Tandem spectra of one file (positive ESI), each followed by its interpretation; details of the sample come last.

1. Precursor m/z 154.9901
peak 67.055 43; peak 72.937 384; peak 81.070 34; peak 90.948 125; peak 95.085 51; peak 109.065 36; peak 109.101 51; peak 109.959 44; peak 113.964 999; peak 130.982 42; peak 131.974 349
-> Reads as inorganic or metal-containing ion. tR 2.2 min.

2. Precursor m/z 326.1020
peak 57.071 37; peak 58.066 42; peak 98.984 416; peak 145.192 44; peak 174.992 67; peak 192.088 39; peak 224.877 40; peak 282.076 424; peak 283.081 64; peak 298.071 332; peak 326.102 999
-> Precursor loses C2H4 to 298.071. Small ions: 58.066 C3H8N+, 57.071 C4H9+. tR 2.2 min.

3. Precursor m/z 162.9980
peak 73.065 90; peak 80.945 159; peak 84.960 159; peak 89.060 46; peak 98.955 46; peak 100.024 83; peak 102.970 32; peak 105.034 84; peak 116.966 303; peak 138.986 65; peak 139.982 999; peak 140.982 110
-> Reads as inorganic or metal-containing ion. tR 2.2 min.

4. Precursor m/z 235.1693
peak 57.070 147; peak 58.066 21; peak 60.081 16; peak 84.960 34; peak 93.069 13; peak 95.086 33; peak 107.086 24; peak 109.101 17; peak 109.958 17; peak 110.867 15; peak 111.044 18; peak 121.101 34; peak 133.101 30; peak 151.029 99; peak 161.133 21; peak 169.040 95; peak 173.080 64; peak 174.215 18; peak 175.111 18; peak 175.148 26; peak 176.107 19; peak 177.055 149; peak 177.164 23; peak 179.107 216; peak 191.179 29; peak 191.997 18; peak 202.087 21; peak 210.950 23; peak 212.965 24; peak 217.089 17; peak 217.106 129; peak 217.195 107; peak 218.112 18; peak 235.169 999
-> Ion C15H23O2+, likely [M+H]+ of C15H22O2; structure open. tR 2.2 min.

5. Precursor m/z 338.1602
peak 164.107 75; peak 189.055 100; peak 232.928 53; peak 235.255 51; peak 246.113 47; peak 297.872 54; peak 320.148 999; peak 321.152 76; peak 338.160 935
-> Candidate ion formulas, none certain: C17H24NO6+ (65% of fragment height). The first would be C17H23NO6 as [M+H]+. Under C17H24NO6+: main product ions: 320.148 C17H22NO5+, 246.113 C14H16NO3+, 189.055 C11H9O3+, 164.107 C10H14NO+. Precursor loses H2O to 320.148. tR 2.2 min.

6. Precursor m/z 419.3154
peak 57.070 407 "C4H9+"; peak 71.086 999 "C5H11+"; peak 85.101 469 "C6H13+"; peak 90.977 148; peak 149.023 735 "C8H5O3+"; peak 150.092 31
-> Ion C26H43O4+, likely [M+H]+ of C26H42O4; structure open. Likely class: Benzene and substituted derivatives. tR 2.2 min.
Chance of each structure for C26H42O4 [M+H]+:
Diisononyl phthalate, CC(C)CCCCCCOC(=O)c1ccccc1C(=O)OCCCCCCC(C)C (0.30)
Bis(3,5,5-trimethylhexyl) phthalate, CC(CCOC(=O)c1ccccc1C(=O)OCCC(C)CC(C)(C)C)CC(C)(C)C (0.05)
bis(2,4-dimethylheptyl) benzene-1,2-dicarboxylate, CCCC(C)CC(C)COC(=O)c1ccccc1C(=O)OCC(C)CC(C)CCC (0.03)
none of these (0.62)

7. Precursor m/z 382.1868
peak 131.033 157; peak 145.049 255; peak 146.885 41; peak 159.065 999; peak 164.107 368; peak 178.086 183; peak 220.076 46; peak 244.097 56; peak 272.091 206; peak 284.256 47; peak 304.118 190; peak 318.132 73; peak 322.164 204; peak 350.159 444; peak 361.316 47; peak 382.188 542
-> Candidate ion formulas, none certain: C19H28NO7+ (83% of fragment height). Under C19H28NO7+: main product ions: 350.159 C18H24NO6+, 322.164 C17H24NO5+, 318.132 C17H20NO5+, 304.118 C16H18NO5+, 178.086 C10H12NO2+, 164.107 C10H14NO+, 159.065 C7H11O4+, 145.049 C6H9O4+, 131.033 C5H7O4+. Precursor loses CH4O to 350.159, C2H4O2 to 322.164. tR 2.3 min.

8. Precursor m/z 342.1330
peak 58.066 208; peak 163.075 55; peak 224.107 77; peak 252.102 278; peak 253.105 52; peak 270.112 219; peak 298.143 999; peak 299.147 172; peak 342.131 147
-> Precursor loses CO2 to 298.143. Small ions: 58.066 C3H8N+. tR 2.3 min.

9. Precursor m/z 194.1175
peak 58.066 147 "C3H8N+"; peak 89.060 28; peak 95.086 17 "C7H11+ (loss of C4H5NO2)"; peak 107.049 20 "C7H7O+ (loss of C4H9NO)"; peak 107.960 97; peak 108.961 20; peak 109.959 106; peak 121.101 17 "C9H13+ (loss of C2H3NO2)"; peak 135.044 427 "C8H7O2+ (loss of C3H9N)"; peak 136.047 35; peak 151.950 26; peak 153.948 29; peak 169.960 23; peak 171.959 31; peak 177.164 39; peak 194.117 999 "C11H16NO2+ (precursor)"
-> Ion C11H16NO2+, likely [M+H]+ of C11H15NO2; structure open. tR 2.3 min.

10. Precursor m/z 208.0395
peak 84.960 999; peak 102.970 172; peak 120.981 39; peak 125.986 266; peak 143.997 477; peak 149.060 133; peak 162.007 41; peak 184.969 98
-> Reads as calcium adduct ion (CaC7H10N3O2+). tR 2.3 min.

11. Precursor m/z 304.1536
peak 69.070 19 "C5H9+"; peak 73.918 7; peak 90.977 56; peak 105.034 11 "C7H5O+"; peak 111.117 37 "C8H15+"; peak 113.060 10 "C6H9O2+"; peak 172.991 11; peak 180.101 16 "C10H14NO2+"; peak 198.088 9; peak 217.110 52 "C13H15NO2+•"; peak 243.090 10; peak 258.113 69 "C15H16NO3+ (loss of C2H6O)"; peak 261.732 11; peak 276.122 197 "C15H18NO4+ (loss of C2H4)"; peak 277.125 42; peak 304.154 999 "C17H22NO4+ (precursor)"
-> Ion C17H22NO4+, likely [M+H]+ of C17H21NO4; structure open. tR 2.3 min.

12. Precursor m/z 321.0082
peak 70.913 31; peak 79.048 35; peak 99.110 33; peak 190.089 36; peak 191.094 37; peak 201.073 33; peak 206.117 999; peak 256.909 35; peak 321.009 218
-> Composition C10H10N4NaO3S2+; not identified further. Another ion of the same compound would help confirm this. Much of the strong signal is not assigned to this ion. tR 2.3 min.

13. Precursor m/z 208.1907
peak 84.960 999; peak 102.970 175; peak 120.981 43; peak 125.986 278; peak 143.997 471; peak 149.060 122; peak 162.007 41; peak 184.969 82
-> Tentative composition C10H26NO3+. The call may need more than this one scan. Much of the strong signal is not assigned to this ion. tR 2.4 min.

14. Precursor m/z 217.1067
peak 55.055 98 "C4H7+"; peak 83.049 128 "C5H7O+"; peak 89.060 140 "C4H9O2+"; peak 101.060 170 "C5H9O2+"; peak 111.044 666 "C6H7O2+"; peak 112.047 34; peak 127.076 35; peak 129.055 159 "C6H9O3+ (loss of C4H8O2)"; peak 129.070 108; peak 155.070 948 "C8H11O3+ (loss of C2H6O2)"; peak 156.074 85; peak 157.026 190; peak 173.081 859 "C8H13O4+ (loss of C2H4O)"; peak 174.084 71; peak 194.943 215; peak 199.096 136 "C10H15O4+ (loss of H2O)"; peak 217.107 999 "C10H17O5+ (precursor)"
-> Tentative composition C10H17O5+. tR 2.4 min.

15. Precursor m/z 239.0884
peak 57.070 13 "C4H9+"; peak 59.050 82 "C3H7O+"; peak 59.061 108; peak 60.081 198; peak 69.045 11; peak 69.070 12 "C5H9+"; peak 84.960 15; peak 89.060 89 "C4H9O2+"; peak 93.070 16 "C7H9+"; peak 95.085 25 "C7H11+"; peak 101.059 14 "C5H9O2+"; peak 105.034 116 "C7H5O+"; peak 107.086 15 "C8H11+"; peak 109.057 13; peak 109.064 14 "C7H9O+"; peak 119.049 13 "C8H7O+"; peak 129.979 14; peak 133.086 27 "C6H13O3+"; peak 136.904 14; peak 163.076 94 "C10H11O2+ (loss of H5NaO3)"; peak 195.123 28; peak 216.915 15; peak 239.089 999 "C10H16NaO5+ (precursor)"
-> Ion C10H16NaO5+, likely [M+Na]+ of C10H16O5; structure open. A better scan would help confirm this. tR 2.4 min.

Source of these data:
Mass spectrometer: Q Exactive
Material: sulfa drug standard mix (sulfamethazine, sulfamethizole, sulfachloropyridazine, amitriptyline, coumarin 314)
Run type: standard
Project: ONR RatStudy
Tags: Sleep Deprivation
Repository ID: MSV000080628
